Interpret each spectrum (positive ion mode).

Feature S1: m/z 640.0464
110.0706 <5>
136.0613 <100>
137.0621 <15>
312.0446 <6> "C4H15N3O11P+"
[M+H]+ of C15H24N5O17P3; a weak lead is Nc1ncnc2c1ncn2C1OC(COP(=O)(O)OP(=O)(O)OCC(O)C(O)C(O)C=O)C(O)C1OP(=O)(O)O or something close to it. tR 11.4 min.
Structure candidates for C15H24N5O17P3 [M+H]+, most likely first: Nc1ncnc2c1ncn2C1OC(COP(=O)(O)OP(=O)(O)OCC(O)C(O)C(O)C=O)C(O)C1OP(=O)(O)O, p=0.06; Nc1ncnc2c1ncn2C1OC(COP(=O)(O)OP(=O)(O)OCC2OC(O)C(O)C2O)C(O)C1OP(=O)(O)O, p=0.05; ADP-ribose 2'-phosphate, Nc1ncnc2c1ncn2C1OC(COP(=O)(O)OP(=O)(O)OC2OC(CO)C(O)C2O)C(O)C1OP(=O)(O)O, p=0.03; something else, p=0.86

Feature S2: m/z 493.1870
217.0837 <9>
242.0181 <23>
255.1202 <13>
269.1487 <15> "C11H19N5O3+•"
282.1138 <16>
283.1126 <100> "C13H19N2O3S+"
284.1210 <40>
299.1398 <18>
300.1166 <13> "C14H16N6S+•"
311.1551 <41> "C14H23N4O2S+"
312.1610 <31>
373.0785 <10>
377.1342 <12> "C16H19N5O6+•"
393.1168 <11>
Tentative composition C21H29N6O6S+. tR 13.5 min.

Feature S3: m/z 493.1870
136.0560 <6>
225.0912 <6>
254.0754 <20> "C14H12N3S+"
282.1060 <14> "C16H16N3S+"
283.1198 <100>
284.1256 <16>
285.1290 <12>
298.1447 <6>
299.1257 <10>
310.1347 <6> "C13H20N5O2S+"
311.1527 <33>
312.1566 <15>
314.0622 <10>
393.1204 <17>
Tentative composition C21H29N6O6S+. tR 13.6 min.
Structure candidates for C21H28N6O6S [M+H]+, most likely first: CCCc1nn(C)c2c(=O)[nH]c(-c3cc(S(=O)(=O)NCCNCC(=O)O)ccc3OCC)nc12, p=0.07; CCCc1nc(C)c2c(=O)[nH]c(-c3cc(S(=O)(=O)NCCNCC)ccc3OCC(=O)O)nn12 (in silico), p=0.03; something else, p=0.90

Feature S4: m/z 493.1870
219.1185 <9> "C17H15+"
226.0771 <8> "C8H12N5OS+"
282.1099 <9> "C12H16N3O5+"
283.1192 <100>
284.1261 <19>
285.1349 <6>
296.1192 <11>
297.0902 <8>
299.1157 <8>
311.1453 <20> "C18H21N3S+•"
312.1589 <20>
325.1456 <6>
365.1045 <8> "C14H17N6O4S+"
393.1233 <8> "C17H21N4O5S+"
Tentative composition C21H29N6O6S+. tR 13.7 min.
Structure candidates for C21H28N6O6S [M+H]+, most likely first: CCCc1nn(C)c2c(=O)[nH]c(-c3cc(S(=O)(=O)NCCNCC(=O)O)ccc3OCC)nc12, p=0.07; CCCc1nc(C)c2c(=O)[nH]c(-c3cc(S(=O)(=O)NCCNCC)ccc3OCC(=O)O)nn12 (in silico), p=0.03; something else, p=0.90

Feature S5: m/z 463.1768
226.0857 <24>
226.1273 <16> "C12H20NOS+"
241.1116 <33> "C9H21O5S+"
253.1240 <15>
269.1057 <62>
270.1109 <25>
283.1211 <49>
284.1232 <30> "C16H18N3S+"
284.3358 <16>
288.8091 <18>
297.1334 <41> "C13H19N3O5+•"
298.1317 <21>
312.1580 <100>
326.1696 <14> "C19H24N3S+"
Ion C20H27N6O5S+, likely [M+H]+ of C20H26N6O5S; structure open. tR 15.5 min.
Structure candidates for C20H26N6O5S [M+H]+, most likely first: CCCc1nc(C)c2c(=O)[nH]c(-c3cc(S(=O)(=O)N(C)CC(N)=O)ccc3OCC)nn12, p=0.13; CCCc1nc(C)c2c(=O)[nH]c(-c3cc(S(=O)(=O)NCCNC=O)ccc3OCC)nn12 (in silico), p=0.11; something else, p=0.76

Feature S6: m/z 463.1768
136.0561 <24>
189.0259 <34> "C4H5N4O5+"
264.0946 <39> "C13H16N2O2S+•"
269.1001 <100>
270.1184 <29>
275.0599 <28> "C12H11N4O2S+"
283.1104 <35> "C11H17N5O2S+•"
284.1130 <50> "C11H16N4O5+•"
285.0902 <64>
297.1265 <21> "C12H19N5O2S+•"
298.1436 <30>
311.1686 <23>
312.1641 <39>
346.1075 <23> "C11H18N6O5S+•"
Tentative composition C20H27N6O5S+. This scan alone may not settle the call. tR 15.6 min.
Structure candidates for C20H26N6O5S [M+H]+, most likely first: CCCc1nc(C)c2c(=O)[nH]c(-c3cc(S(=O)(=O)N(C)CC(N)=O)ccc3OCC)nn12, p=0.08; CCCc1nc(C)c2c(=O)[nH]c(-c3cc(S(=O)(=O)NCCNC=O)ccc3OCC)nn12 (in silico), p=0.07; something else, p=0.85

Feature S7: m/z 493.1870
101.0715 <7> "C4H9N2O+"
254.0780 <11> "C10H12N3O5+"
255.1255 <11> "C14H15N4O+"
269.1456 <9>
282.1091 <7> "C12H16N3O5+"
283.1188 <100>
284.1360 <9> "C11H18N5O4+"
299.1145 <16>
300.1103 <8> "C14H14N5O3+"
311.1535 <30>
312.1521 <7>
313.1634 <12>
365.0934 <10> "C15H17N4O5S+"
393.1201 <11>
Tentative composition C21H29N6O6S+. tR 19.3 min.

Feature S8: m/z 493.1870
101.0685 <23>
102.0552 <49> "C4H8NO2+"
167.0986 <21>
183.0538 <39>
254.0718 <33>
256.1080 <41> "C6H18N5O4S+"
257.0944 <41>
282.1088 <77> "C12H16N3O5+"
283.1221 <100> "C11H23O6S+"
284.1194 <36>
299.1226 <29> "C17H19N2OS+"
311.1419 <24> "C13H21N5O2S+•"
341.1004 <27> "C15H13N6O4+"
393.1214 <26>
Tentative composition C21H29N6O6S+. tR 19.8 min.

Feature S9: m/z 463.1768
128.0596 <13>
172.0536 <10>
225.1141 <17>
227.0998 <15>
254.0811 <22>
255.1047 <11>
256.0913 <10> "C14H14N3S+"
283.1194 <100>
284.1236 <20>
285.1219 <9>
299.1159 <29> "C15H15N4O3+"
311.1509 <25>
365.0966 <26>
366.1008 <24> "C15H18N4O5S+•"
Tentative composition C20H27N6O5S+. tR 20.5 min.
Structure candidates for C20H26N6O5S [M+H]+, most likely first: CCCc1nc(C)c2c(=O)[nH]c(-c3cc(S(=O)(=O)NCCNC=O)ccc3OCC)nn12 (in silico), p=0.11; something else, p=0.89

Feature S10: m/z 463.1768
254.0801 <13>
255.1232 <7> "C13H19O5+"
256.1008 <6> "C12H18NO3S+"
282.1087 <11>
283.1193 <100>
284.1236 <20>
285.1258 <5>
299.1145 <16>
311.1494 <15> "C14H21N3O5+•"
365.0915 <11>
Tentative composition C20H27N6O5S+. This scan alone may not settle the call. tR 20.8 min.
Structure candidates for C20H26N6O5S [M+H]+, most likely first: CCCc1nc(C)c2c(=O)[nH]c(-c3cc(S(=O)(=O)NCCNC=O)ccc3OCC)nn12 (in silico), p=0.11; something else, p=0.89

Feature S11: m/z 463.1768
254.0798 <11>
255.1146 <11>
282.1112 <5>
283.1196 <100>
284.1232 <30>
296.1252 <6> "C13H18N3O5+"
299.1130 <13>
300.1104 <6> "C14H14N5O3+"
311.1491 <18> "C14H21N3O5+•"
312.1595 <6>
365.0972 <11>
Tentative composition C20H27N6O5S+. This scan alone may not settle the call. tR 20.9 min.
Structure candidates for C20H26N6O5S [M+H]+, most likely first: CCCc1nc(C)c2c(=O)[nH]c(-c3cc(S(=O)(=O)NCCNC=O)ccc3OCC)nn12 (in silico), p=0.11; something else, p=0.89

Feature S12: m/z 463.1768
106.0633 <12>
166.0934 <20>
227.0961 <15>
254.0868 <15>
255.1149 <14>
267.1252 <13>
283.1188 <100> "C7H19N6O4S+"
284.1250 <25>
299.1203 <14>
299.7956 <9>
311.1450 <13>
312.1451 <18>
365.0905 <16>
393.1293 <18>
Tentative composition C20H27N6O5S+. This scan alone may not settle the call. tR 21.1 min.
Structure candidates for C20H26N6O5S [M+H]+, most likely first: CCCc1nc(C)c2c(=O)[nH]c(-c3cc(S(=O)(=O)NCCNC=O)ccc3OCC)nn12 (in silico), p=0.11; something else, p=0.89

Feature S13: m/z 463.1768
108.0481 <51> "C3H10NOS+"
136.0529 <29>
166.0972 <63> "C8H12N3O+"
213.0680 <30>
240.1154 <29>
254.0811 <33> "C7H16N3O5S+"
259.9355 <47>
283.1152 <99>
284.1223 <67> "C16H18N3S+"
286.8091 <45>
299.1071 <55> "C13H19N2O4S+"
300.1250 <31>
303.7962 <28>
346.8259 <100>
Tentative composition C20H27N6O5S+. This scan alone may not settle the call. tR 21.2 min.
Structure candidates for C20H26N6O5S [M+H]+, most likely first: CCCc1nc(C)c2c(=O)[nH]c(-c3cc(S(=O)(=O)NCCNC=O)ccc3OCC)nn12 (in silico), p=0.12; something else, p=0.88

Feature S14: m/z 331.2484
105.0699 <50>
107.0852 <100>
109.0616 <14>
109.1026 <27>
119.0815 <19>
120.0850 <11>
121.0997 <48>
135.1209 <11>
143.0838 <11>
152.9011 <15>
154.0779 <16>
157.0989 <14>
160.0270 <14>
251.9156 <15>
Tentative composition C18H35O5+. tR 21.4 min.

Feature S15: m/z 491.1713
115.0909 <10>
164.0802 <8>
225.0780 <11>
269.1393 <10>
279.1127 <8> "C9H19N4O4S+"
282.1098 <26> "C12H16N3O5+"
283.1161 <100>
284.1201 <21>
285.1295 <6>
296.1139 <9> "C14H18NO6+"
299.1072 <7> "C13H19N2O4S+"
311.1487 <25> "C14H21N3O5+•"
312.1545 <34> "C18H22N3S+"
313.1596 <15>
Tentative composition C21H27N6O6S+. tR 22.1 min.

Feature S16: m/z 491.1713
136.0530 <7>
151.1026 <6> "C4H15N4S+"
166.0984 <7> "C8H12N3O+"
197.0665 <8>
253.0644 <7>
254.0737 <8>
255.0797 <9>
255.1133 <7>
269.1459 <9>
282.1126 <13>
283.1200 <100>
284.1206 <27>
311.1500 <30>
312.1561 <9>
Ion C21H27N6O6S+, likely [M+H]+ of C21H26N6O6S; structure open. This scan alone may not settle the call. tR 22.3 min.

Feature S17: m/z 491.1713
103.0524 <5>
225.0773 <6>
254.1169 <6>
255.1287 <4> "C11H19N4OS+"
267.1250 <7>
269.1379 <10> "C12H19N3O4+•"
283.1182 <100> "C14H19O6+"
284.1225 <29>
311.1493 <25> "C16H23O6+"
312.1520 <21> "C15H24N2O3S+•"
313.1612 <10>
377.1283 <8> "C17H21N4O4S+"
Ion C21H27N6O6S+, likely [M+H]+ of C21H26N6O6S; structure open. tR 22.4 min.

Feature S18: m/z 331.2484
105.0714 <78>
106.0758 <20>
107.0863 <100> "C8H11+"
108.0894 <12>
109.1014 <55> "C8H13+"
117.0717 <12>
119.0856 <17> "C9H11+"
121.1010 <30> "C9H13+"
123.0827 <10>
129.0720 <20>
131.0854 <14> "C10H11+"
132.0923 <11>
133.0991 <18>
135.1161 <19>
Tentative composition C18H35O5+. Another ion of the same compound would help confirm this. tR 22.7 min.

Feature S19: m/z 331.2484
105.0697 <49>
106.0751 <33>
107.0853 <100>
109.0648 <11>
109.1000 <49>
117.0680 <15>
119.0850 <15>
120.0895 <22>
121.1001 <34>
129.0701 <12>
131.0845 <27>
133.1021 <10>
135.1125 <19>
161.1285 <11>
Tentative composition C18H35O5+. Another ion of the same compound would help confirm this. tR 22.9 min.

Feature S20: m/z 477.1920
238.0923 <7>
251.0785 <6> "C10H11N4O4+"
254.0815 <14>
255.0863 <9>
256.0950 <11>
282.1063 <8> "C16H16N3S+"
283.1176 <100> "C12H17N3O5+•"
284.1219 <28>
285.1210 <7>
299.1135 <12> "C7H19N6O5S+"
311.1521 <29>
312.1489 <22> "C18H20N2O3+•"
364.1200 <6>
392.1464 <6>
Tentative composition C21H29N6O5S+. tR 24.1 min.
Structure candidates for C21H28N6O5S [M+H]+, most likely first: CCCc1nc(C)c2c(=O)[nH]c(-c3cc(S(=O)(=O)NCCNC(C)=O)ccc3OCC)nn12 (in silico), p=0.08; CCOc1ccc(S(=O)(=O)N2CC[N+]([O-])(CC)CC2)cc1-c1nn2c(C)nc(C)c2c(=O)[nH]1 (in silico), p=0.03; something else, p=0.89

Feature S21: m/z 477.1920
101.0357 <7> "C3H5N2O2+"
254.0799 <28>
255.1218 <17>
269.1264 <10>
282.1111 <10>
283.1198 <100>
284.1185 <16>
299.1172 <7>
311.1516 <16>
312.1472 <12> "C16H18N5O2+"
313.1652 <6>
361.1225 <5> "C18H21N2O4S+"
365.0932 <8> "C15H17N4O5S+"
392.1396 <10> "C17H22N5O4S+"
Ion C21H29N6O5S+, likely [M+H]+ of C21H28N6O5S; structure open. tR 24.2 min.
Structure candidates for C21H28N6O5S [M+H]+, most likely first: CCCc1nc(C)c2c(=O)[nH]c(-c3cc(S(=O)(=O)NCCNC(C)=O)ccc3OCC)nn12 (in silico), p=0.13; something else, p=0.87

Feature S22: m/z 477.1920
188.0594 <6>
228.1023 <8>
254.0781 <9> "C10H12N3O5+"
255.1229 <16> "C13H19O5+"
268.0938 <5> "C11H14N3O5+"
282.1116 <11>
283.1195 <100>
284.1205 <20>
299.1104 <12>
300.1056 <5> "C17H18NO2S+"
311.1499 <30> "C9H23N6O4S+"
312.1579 <9>
365.1294 <4> "C16H21N4O4S+"
392.1451 <5>
Tentative composition C21H29N6O5S+. tR 24.2 min.

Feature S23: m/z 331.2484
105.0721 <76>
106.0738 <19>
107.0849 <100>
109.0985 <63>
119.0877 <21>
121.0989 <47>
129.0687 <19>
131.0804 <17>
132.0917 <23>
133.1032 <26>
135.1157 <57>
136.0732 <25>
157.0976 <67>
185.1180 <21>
Tentative composition C18H35O5+. This scan alone may not settle the call. Some main peaks are unassigned, so the spectrum may be mixed. tR 25.4 min.

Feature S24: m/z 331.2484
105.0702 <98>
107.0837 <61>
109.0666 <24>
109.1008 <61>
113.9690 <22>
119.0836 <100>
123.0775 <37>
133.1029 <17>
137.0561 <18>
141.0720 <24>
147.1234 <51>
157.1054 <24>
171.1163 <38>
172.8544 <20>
Tentative composition C18H35O5+. This scan alone may not settle the call. Some main peaks are unassigned, so the spectrum may be mixed. tR 25.5 min.

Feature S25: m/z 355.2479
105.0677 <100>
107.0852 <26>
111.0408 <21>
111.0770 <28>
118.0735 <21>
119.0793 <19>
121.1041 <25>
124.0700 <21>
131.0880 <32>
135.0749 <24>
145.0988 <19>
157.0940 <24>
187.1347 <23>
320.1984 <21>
Tentative composition C20H35O5+. Some main peaks are unassigned, so the spectrum may be mixed. tR 26.8 min.

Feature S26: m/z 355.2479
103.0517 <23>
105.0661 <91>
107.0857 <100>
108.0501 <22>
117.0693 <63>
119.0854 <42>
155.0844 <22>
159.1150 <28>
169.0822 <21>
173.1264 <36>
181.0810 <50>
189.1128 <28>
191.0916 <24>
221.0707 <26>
Tentative composition C20H35O5+. Some main peaks are unassigned, so the spectrum may be mixed. tR 26.9 min.

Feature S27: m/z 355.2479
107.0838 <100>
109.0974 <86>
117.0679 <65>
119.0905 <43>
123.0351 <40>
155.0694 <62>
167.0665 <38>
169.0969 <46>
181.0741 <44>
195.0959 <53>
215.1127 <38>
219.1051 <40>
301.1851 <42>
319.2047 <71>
Tentative composition C20H35O5+. Some main peaks are unassigned, so the spectrum may be mixed. tR 26.9 min.

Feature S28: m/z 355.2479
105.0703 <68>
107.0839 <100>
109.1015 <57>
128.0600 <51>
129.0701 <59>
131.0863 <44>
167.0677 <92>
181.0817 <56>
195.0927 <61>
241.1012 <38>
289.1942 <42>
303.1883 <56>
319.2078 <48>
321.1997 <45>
Tentative composition C20H35O5+. Some main peaks are unassigned, so the spectrum may be mixed. tR 27.1 min.

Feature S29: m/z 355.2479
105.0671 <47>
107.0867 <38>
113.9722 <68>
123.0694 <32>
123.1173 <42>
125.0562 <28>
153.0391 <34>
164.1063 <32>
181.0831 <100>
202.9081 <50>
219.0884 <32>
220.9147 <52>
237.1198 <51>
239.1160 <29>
Tentative composition C20H35O5+. Some main peaks are unassigned, so the spectrum may be mixed. tR 27.1 min.

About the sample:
Listed for the study as a whole: mouse, rat, dog, Homo sapiens
Acquired on: 6530 QTOF
Sample: time: 4 hours; material: liver microsomes
Data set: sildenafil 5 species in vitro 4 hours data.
Tags: sildeanfil, meatoblism, 5 speicis
